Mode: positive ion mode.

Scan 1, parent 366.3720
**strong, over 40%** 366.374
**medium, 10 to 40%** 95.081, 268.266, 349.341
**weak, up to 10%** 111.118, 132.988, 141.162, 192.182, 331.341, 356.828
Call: Tentative composition C24H48NO+. This scan alone may not settle the call. It comes off at 525 s.

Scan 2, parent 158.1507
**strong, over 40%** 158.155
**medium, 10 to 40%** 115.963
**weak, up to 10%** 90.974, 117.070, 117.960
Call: Likely inorganic or metal-containing ion. This scan alone may not settle the call. Confidence 0.78. It comes off at 552 s.

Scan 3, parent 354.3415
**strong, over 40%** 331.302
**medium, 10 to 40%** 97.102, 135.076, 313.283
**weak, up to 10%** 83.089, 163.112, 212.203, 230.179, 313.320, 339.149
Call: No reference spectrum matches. Formula: undetermined. It comes off at 432 s.

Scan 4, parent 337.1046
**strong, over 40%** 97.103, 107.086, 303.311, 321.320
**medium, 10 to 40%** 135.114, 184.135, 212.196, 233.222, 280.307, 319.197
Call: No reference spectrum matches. Formula: undetermined. Low-mass fragments fit 107.086 C8H11+. It comes off at 551 s.
